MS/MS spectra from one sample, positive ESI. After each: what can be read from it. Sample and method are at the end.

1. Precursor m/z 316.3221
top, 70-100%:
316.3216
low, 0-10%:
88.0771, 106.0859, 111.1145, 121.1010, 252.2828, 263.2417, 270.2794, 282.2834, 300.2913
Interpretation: Best ion formula, uncertain: C19H42NO2+. A better scan would help confirm this. It comes off at 6.3 min.

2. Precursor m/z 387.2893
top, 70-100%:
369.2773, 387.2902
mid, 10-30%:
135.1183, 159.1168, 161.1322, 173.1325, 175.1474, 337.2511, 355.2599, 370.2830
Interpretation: The ion is C25H39O3+. It comes off at 6.1 min.

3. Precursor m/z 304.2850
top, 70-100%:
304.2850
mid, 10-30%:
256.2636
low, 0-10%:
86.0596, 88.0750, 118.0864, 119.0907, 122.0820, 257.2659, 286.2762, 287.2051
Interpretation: [M+H]+ of C17H37NO3; a weak lead is N,N-bis(2-hydroxyethyl)tridecan-1-amine oxide, CCCCCCCCCCCCC[N+]([O-])(CCO)CCO or something close to it. (p = 0.52). It comes off at 5.9 min.
Candidates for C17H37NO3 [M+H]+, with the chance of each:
  N,N-bis(2-hydroxyethyl)tridecan-1-amine oxide, CCCCCCCCCCCCC[N+]([O-])(CCO)CCO: 0.40
  something else: 0.60
Fragment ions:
  304.2850: C17H38NO3+ (precursor)
  256.2636: C16H34NO+ (CH4O2 lost)
  122.0820: C4H12NO3+ (C13H26 lost)
  118.0864: C5H12NO2+ (C12H26O lost)

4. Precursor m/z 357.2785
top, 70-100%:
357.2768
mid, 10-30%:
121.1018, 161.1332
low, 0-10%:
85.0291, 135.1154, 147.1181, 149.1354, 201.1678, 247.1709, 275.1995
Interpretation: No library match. No confident formula. Small ions: 121.1018 C9H13+, 85.0291 C4H5O2+. It comes off at 6.3 min.

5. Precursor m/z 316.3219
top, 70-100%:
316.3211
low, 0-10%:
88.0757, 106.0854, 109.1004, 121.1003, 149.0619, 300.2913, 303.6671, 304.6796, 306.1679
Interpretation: Best ion formula, uncertain: C19H42NO2+. A better scan would help confirm this. It comes off at 6.4 min.

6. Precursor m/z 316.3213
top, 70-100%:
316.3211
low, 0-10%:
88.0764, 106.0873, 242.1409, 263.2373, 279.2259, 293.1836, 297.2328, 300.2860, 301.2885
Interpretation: Best ion formula, uncertain: C19H42NO2+. It comes off at 6.3 min.

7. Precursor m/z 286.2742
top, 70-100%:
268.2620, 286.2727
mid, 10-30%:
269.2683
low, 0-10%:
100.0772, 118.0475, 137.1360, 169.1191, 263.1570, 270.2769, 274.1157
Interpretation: The ion is C17H36NO2+. It comes off at 6.0 min.

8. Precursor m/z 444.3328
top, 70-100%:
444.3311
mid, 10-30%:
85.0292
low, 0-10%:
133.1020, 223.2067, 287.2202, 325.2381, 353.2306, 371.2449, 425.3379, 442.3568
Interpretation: Best ion formula, uncertain: C24H46NO6+. A better scan would help confirm this. It comes off at 6.3 min.

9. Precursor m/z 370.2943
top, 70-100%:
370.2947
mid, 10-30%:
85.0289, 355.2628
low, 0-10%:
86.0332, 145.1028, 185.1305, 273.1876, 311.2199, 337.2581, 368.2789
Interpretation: Best ion formula, uncertain: C21H40NO4+. It comes off at 6.2 min.

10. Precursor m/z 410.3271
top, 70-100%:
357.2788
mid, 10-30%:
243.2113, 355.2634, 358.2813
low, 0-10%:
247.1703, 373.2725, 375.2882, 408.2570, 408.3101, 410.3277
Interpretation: [M+NH4]+ of C24H40O4; probably ChenoDeoxyCholic acid, CC(CCC(=O)O)C1CCC2C3C(O)CC4CC(O)CCC4(C)C3CCC12C or a near isomer. (p = 0.84). It comes off at 6.4 min.
Candidates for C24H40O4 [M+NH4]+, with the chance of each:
  Deoxycholic acid, CC(CCC(=O)O)C1CCC2C3CCC4CC(O)CCC4(C)C3CC(O)C12C: 0.30
  ChenoDeoxyCholic acid, CC(CCC(=O)O)C1CCC2C3C(O)CC4CC(O)CCC4(C)C3CCC12C: 0.09
  Hyodeoxycholic acid, CC(CCC(=O)O)C1CCC2C3CC(O)C4CC(O)CCC4(C)C3CCC12C: 0.09
  CC(CCC(=O)O)C1CCC2C3CCC4CC(O)CCC4(C)C3C(O)CC12C: 0.05
  something else: 0.47
Fragment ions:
  410.3277: C24H44NO4+ (precursor)
  375.2882: C24H39O3+ (H2O + NH3 lost)
  357.2788: C24H37O2+ (2 H2O + NH3 lost)

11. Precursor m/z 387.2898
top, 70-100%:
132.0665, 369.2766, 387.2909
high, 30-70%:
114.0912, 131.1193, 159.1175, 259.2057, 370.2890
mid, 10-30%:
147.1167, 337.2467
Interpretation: Best ion formula, uncertain: C25H39O3+. It comes off at 6.3 min.

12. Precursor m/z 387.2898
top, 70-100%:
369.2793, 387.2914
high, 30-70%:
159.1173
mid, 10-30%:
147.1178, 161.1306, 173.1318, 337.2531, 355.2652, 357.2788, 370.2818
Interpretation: [M+H-2H2O]+ of C25H42O5; probably COC(=O)CCC(C)C1CCC2C3C(O)C(O)C4CC(O)CCC4(C)C3CCC12C or a near isomer. (p = 0.82). It comes off at 6.1 min.
Candidates, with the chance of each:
  COC(=O)CCC(C)C1CCC2C3C(O)C(O)C4CC(O)CCC4(C)C3CCC12C as [M+H-2H2O]+: 0.23
  COC(=O)CCC(C)C1CCC2C3C(O)CC4(O)CC(O)CCC4(C)C3CCC12C as [M+H-2H2O]+: 0.08
  COC(=O)CCC(C)C1CCC2C3CC(=O)C4CC(O)CCC4(C)C3CCC12C as [M+H-H2O]+: 0.04
  something else: 0.65
Fragment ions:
  387.2914: C25H39O3+ (precursor)
  369.2793: C25H37O2+ (H2O lost)
  357.2788: C24H37O2+ (CH2O lost)
  337.2531: C24H33O+ (CH6O2 lost)
  173.1318: C13H17+
  159.1173: C12H15+
  147.1178: C11H15+

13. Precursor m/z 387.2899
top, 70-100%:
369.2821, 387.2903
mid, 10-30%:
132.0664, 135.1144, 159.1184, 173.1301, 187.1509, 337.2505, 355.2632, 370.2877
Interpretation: The ion is C25H39O3+. It comes off at 6.2 min.

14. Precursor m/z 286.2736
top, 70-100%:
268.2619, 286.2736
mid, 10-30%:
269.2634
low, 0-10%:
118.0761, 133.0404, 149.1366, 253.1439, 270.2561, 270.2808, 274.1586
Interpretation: The ion is C17H36NO2+. A better scan would help confirm this. It comes off at 6.0 min.

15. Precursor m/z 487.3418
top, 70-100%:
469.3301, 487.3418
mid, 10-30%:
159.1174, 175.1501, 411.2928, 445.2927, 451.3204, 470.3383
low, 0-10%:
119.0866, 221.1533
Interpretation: C30H47O5+; most likely C30H46O5 as [M+H]+. No structure assigned. (p = 0.85). It comes off at 6.1 min.
Candidates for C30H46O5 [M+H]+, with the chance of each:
  Quillaic acid, CC1(C)CCC2(C(=O)O)C(O)CC3(C)C(=CCC4C5(C)CCC(O)C(C)(C=O)C5CCC43C)C2C1: 0.44
  actinidic acid, C=C1CCC2(C(=O)O)CCC3(C)C(=CCC4C5(C)CC(O)C(O)C(C)(CO)C5CCC43C)C2C1C: 0.04
  something else: 0.52
Fragment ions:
  487.3418: C30H47O5+ (precursor)
  470.3383: C30H46O4+•
  469.3301: C30H45O4+ (H2O lost)
  451.3204: C30H43O3+ (2 H2O lost)
  221.1533: C14H21O2+
  159.1174: C12H15+
  119.0866: C9H11+

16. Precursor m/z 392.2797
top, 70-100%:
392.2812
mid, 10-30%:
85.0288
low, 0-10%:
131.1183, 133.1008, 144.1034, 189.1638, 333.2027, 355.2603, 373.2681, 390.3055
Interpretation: Best ion formula, uncertain: C23H38NO4+. (p = 0.85). It comes off at 6.2 min.
Fragment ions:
  392.2812: C23H38NO4+ (precursor)
  189.1638: C14H21+
  133.1008: C10H13+
  85.0288: C4H5O2+

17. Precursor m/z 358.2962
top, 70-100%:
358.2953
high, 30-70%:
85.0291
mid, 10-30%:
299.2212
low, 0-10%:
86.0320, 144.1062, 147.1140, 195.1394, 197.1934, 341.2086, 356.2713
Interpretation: Best ion formula, uncertain: C20H40NO4+. A better scan would help confirm this. (p = 0.78). It comes off at 6.2 min.
Fragment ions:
  358.2953: C20H40NO4+ (precursor)
  299.2212: C17H31O4+ (C3H9N lost)
  85.0291: C4H5O2+

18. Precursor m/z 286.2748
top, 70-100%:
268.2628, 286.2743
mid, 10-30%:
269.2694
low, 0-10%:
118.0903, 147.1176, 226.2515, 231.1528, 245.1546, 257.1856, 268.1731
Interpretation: Best ion formula, uncertain: C17H36NO2+. (p = 0.57). It comes off at 6.0 min.
Candidates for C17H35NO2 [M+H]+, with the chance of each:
  3-dehydro-15-methylhexadecasphinganine, CC(C)CCCCCCCCCCCC(=O)C(N)CO: 0.07
  something else: 0.93
Fragment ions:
  286.2743: C17H36NO2+ (precursor)
  268.2628: C17H34NO+ (H2O lost)
  147.1176: C11H15+ (C6H21NO2 lost)

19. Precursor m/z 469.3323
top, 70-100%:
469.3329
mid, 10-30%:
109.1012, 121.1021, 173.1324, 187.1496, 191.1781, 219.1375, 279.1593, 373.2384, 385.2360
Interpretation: Best ion formula, uncertain: C30H45O4+. (p = 0.86). It comes off at 6.3 min.
Fragment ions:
  469.3329: C30H45O4+ (precursor)
  385.2360: C24H33O4+ (C6H12 lost)
  373.2384: C23H33O4+ (C7H12 lost)
  279.1593: C16H23O4+ (C14H22 lost)
  219.1375: C14H19O2+
  173.1324: C13H17+
  121.1021: C9H13+
  109.1012: C8H13+

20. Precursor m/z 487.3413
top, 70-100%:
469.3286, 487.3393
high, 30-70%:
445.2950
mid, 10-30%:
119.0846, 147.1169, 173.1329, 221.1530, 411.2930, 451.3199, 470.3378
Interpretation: The ion is C30H47O5+. (p = 0.99). It comes off at 6.1 min.
Candidates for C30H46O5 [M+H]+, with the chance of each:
  Quillaic acid, CC1(C)CCC2(C(=O)O)C(O)CC3(C)C(=CCC4C5(C)CCC(O)C(C)(C=O)C5CCC43C)C2C1: 0.11
  actinidic acid, C=C1CCC2(C(=O)O)CCC3(C)C(=CCC4C5(C)CC(O)C(O)C(C)(CO)C5CCC43C)C2C1C: 0.03
  something else: 0.86
Fragment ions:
  470.3378: C30H46O4+•
  451.3199: C30H43O3+ (2 H2O lost)
  445.2950: C27H41O5+ (C3H6 lost)
  221.1530: C14H21O2+
  173.1329: C13H17+
  147.1169: C11H15+
  119.0846: C9H11+

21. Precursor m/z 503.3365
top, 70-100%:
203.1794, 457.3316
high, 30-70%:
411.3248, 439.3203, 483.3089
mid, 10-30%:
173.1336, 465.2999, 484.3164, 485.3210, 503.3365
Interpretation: [M+H]+ of C30H46O6; probably Medicagenic acid, CC1(C)CCC2(C(=O)O)CCC3(C)C(=CCC4C5(C)CC(O)C(O)C(C)(C(=O)O)C5CCC43C)C2C1 or a near isomer. (p = 0.73). It comes off at 6.2 min.
Candidates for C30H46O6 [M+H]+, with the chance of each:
  Medicagenic acid, CC1(C)CCC2(C(=O)O)CCC3(C)C(=CCC4C5(C)CC(O)C(O)C(C)(C(=O)O)C5CCC43C)C2C1: 0.47
  CC1CCC2(C(=O)O)CCC3(C(=O)O)C(=CCC4C5(C)CC(O)C(O)C(C)(C)C5CCC43C)C2C1C: 0.05
  CC1CCC2(C(=O)O)CCC3(C)C(=CCC4C5(C)CC(O)C(O)C(C)(C(=O)O)C5CCC43C)C2C1C (in silico): 0.03
  something else: 0.45
Fragment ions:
  503.3365: C30H47O6+ (precursor)
  457.3316: C29H45O4+ (CH2O2 lost)
  439.3203: C29H43O3+ (CH2O2 + H2O lost)
  411.3248: C28H43O2+ (C2H4O4 lost)
  203.1794: C15H23+

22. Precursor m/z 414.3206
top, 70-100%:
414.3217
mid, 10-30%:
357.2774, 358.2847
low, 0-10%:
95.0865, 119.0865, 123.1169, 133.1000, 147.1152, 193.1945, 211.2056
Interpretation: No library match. No confident formula. Small ions: 123.1169 C9H15+. It comes off at 6.4 min.

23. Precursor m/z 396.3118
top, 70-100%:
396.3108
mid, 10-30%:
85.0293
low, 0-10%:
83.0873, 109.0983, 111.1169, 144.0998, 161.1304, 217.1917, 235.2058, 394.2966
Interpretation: Best ion formula, uncertain: C23H42NO4+. A better scan would help confirm this. (p = 0.84). It comes off at 6.5 min.
Fragment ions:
  396.3108: C23H42NO4+ (precursor)
  235.2058: C16H27O+ (C7H15NO3 lost)
  111.1169: C8H15+
  85.0293: C4H5O2+

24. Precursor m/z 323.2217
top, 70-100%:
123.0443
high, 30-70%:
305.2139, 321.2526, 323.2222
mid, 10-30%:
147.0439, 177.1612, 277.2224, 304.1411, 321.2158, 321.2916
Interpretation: C19H31O4+; most likely C19H30O4 as [M+H]+. No structure assigned. It comes off at 6.4 min.

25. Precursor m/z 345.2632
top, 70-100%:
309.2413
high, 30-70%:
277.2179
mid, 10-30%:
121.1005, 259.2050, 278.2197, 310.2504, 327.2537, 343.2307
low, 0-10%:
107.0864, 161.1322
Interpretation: C19H37O5+; most likely C19H36O5 as [M+H]+. No structure assigned. It comes off at 6.5 min.

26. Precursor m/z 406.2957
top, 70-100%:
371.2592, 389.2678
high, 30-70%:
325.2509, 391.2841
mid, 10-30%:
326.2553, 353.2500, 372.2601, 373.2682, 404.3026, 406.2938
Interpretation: The ion is C24H40NO4+. A better scan would help confirm this. It comes off at 6.0 min.

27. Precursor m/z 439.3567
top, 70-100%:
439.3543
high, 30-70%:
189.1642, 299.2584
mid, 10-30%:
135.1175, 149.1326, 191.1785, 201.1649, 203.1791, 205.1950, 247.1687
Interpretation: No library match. No confident formula. Small ions: 149.1326 C11H17+, 135.1175 C10H15+. It comes off at 6.6 min.

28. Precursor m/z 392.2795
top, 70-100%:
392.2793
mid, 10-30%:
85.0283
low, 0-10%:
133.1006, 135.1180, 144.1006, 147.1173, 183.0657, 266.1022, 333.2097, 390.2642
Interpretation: The ion is C23H38NO4+. It comes off at 6.2 min.

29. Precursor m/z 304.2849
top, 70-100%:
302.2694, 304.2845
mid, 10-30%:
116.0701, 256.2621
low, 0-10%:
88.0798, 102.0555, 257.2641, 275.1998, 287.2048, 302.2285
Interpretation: Best ion formula, uncertain: C17H38NO3+. A better scan would help confirm this. It comes off at 6.0 min.

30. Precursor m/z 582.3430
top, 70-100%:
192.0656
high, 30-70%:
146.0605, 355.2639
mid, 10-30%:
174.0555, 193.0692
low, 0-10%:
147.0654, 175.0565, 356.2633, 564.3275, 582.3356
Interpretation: C34H48NO7+; most likely C34H47NO7 as [M+H]+. No structure assigned. A better scan would help confirm this. (p = 0.91). It comes off at 6.7 min.
Candidates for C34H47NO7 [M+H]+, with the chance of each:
  CC(CCC(=O)O)C1CCC2C3C(O)CC4CC(OC(=O)CC5C(=O)Nc6ccccc65)CCC4(C)C3CC(O)C12C (in silico): 0.15
  something else: 0.85
Fragment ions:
  355.2639: C24H35O2+
  192.0656: C10H10NO3+
  174.0555: C10H8NO2+
  146.0605: C9H8NO+

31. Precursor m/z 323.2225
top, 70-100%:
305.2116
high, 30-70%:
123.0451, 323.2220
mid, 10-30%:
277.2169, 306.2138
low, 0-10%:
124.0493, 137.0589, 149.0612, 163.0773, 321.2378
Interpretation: C19H31O4+; most likely C19H30O4 as [M+H]+. No structure assigned. A better scan would help confirm this. (p = 0.73). It comes off at 6.4 min.
Candidates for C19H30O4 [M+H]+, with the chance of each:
  1-(3,5-dihydroxyphenyl)-12-hydroxytridecan-2-one, CC(O)CCCCCCCCCC(=O)Cc1cc(O)cc(O)c1: 0.08
  13-(3,5-dihydroxyphenyl)-12-hydroxytridecan-6-one, CCCCCC(=O)CCCCCC(O)Cc1cc(O)cc(O)c1: 0.05
  something else: 0.87
Fragment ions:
  323.2220: C19H31O4+ (precursor)
  305.2116: C19H29O3+ (H2O lost)
  277.2169: C18H29O2+ (CH2O2 lost)
  123.0451: C7H7O2+

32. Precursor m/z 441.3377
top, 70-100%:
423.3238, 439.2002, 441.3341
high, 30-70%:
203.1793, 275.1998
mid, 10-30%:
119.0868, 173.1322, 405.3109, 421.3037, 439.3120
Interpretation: Best ion formula, uncertain: C29H45O3+. A better scan would help confirm this. It comes off at 6.1 min.

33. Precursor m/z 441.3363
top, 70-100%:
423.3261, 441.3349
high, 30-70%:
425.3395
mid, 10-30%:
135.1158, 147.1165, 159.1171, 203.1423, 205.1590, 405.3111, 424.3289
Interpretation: The ion is C29H45O3+. It comes off at 6.0 min.

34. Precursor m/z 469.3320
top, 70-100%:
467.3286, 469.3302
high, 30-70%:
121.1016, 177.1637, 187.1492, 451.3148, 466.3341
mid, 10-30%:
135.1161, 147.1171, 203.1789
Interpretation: Best ion formula, uncertain: C30H45O4+. It comes off at 6.7 min.

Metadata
Sample origin: Mus musculus
Instrument: Bruker impact HD (Q-TOF)
Preparation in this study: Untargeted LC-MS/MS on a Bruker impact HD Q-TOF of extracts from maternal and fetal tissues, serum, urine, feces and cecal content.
Run details: material: cecum; time: embryonic day 17.5
Study: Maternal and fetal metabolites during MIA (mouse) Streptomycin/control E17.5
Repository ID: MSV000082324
